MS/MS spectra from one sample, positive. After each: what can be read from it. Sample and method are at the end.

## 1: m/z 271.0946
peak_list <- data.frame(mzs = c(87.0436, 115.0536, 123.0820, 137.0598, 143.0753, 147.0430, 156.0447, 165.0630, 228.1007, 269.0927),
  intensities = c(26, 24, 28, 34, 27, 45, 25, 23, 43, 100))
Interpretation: Ion formula C14H16NaO4+; adduct and structure open. This ion alone may not settle the call. Some main peaks are unassigned, so the spectrum may be mixed. Elutes at 8.3 min.

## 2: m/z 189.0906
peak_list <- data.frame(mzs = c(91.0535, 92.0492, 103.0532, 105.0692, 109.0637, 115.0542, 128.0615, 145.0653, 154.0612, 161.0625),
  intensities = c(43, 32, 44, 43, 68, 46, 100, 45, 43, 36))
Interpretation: Ion formula C12H13O2+; adduct and structure open. Elutes at 8.3 min.

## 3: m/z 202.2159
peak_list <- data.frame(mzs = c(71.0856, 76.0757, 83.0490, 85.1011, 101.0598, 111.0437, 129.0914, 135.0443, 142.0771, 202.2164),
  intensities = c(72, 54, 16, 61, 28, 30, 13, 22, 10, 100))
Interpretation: C12H28NO+; most likely C12H27NO as [M+H]+. No structure assigned. Elutes at 8.3 min.

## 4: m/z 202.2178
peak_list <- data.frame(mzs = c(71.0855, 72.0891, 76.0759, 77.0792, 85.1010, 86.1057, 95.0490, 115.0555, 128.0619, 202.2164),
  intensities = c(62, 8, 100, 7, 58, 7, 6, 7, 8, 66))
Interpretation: C12H28NO+; most likely C12H27NO as [M+H]+. No structure assigned. Elutes at 8.5 min.

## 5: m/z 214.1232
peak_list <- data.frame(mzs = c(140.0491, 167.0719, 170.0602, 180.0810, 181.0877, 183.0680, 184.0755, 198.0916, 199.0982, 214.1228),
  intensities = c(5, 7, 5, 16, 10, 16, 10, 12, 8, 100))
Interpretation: Formula candidates: C14H16NO+ (score 0.88, explains 84%). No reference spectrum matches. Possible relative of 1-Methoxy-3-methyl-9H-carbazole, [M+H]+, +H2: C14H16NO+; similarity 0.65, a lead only. Elutes at 8.5 min.

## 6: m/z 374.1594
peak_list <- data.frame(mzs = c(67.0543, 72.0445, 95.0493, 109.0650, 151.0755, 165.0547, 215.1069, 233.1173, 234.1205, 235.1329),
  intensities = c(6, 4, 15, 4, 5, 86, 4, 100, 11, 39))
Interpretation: Tentative composition C20H24NO6+. Elutes at 8.5 min.

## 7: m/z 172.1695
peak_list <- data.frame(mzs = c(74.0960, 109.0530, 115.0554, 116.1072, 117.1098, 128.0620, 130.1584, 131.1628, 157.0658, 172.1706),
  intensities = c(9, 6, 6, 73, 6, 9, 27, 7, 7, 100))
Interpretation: Mass differences fit C4H8 to 116.1072. C10H22NO+; most likely C10H21NO as [M+H]+. No structure assigned. Elutes at 8.5 min.

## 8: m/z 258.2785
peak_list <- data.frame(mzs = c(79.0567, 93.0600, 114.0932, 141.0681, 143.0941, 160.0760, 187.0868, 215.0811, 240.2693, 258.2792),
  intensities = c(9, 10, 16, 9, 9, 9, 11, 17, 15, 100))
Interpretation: Mass differences fit H2O to 240.2693. Tentative composition C16H36NO+. Elutes at 8.8 min.

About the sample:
Organism: Penicillium chrysogenum
Mass spectrometer: impact II
Preparation in this study: Fungal extracts analyzed on a Bruker Impact II QTOF mass spectrometer.
Material: fungal extract
Study: Set of Amazonian fungal strains part 3
Accession: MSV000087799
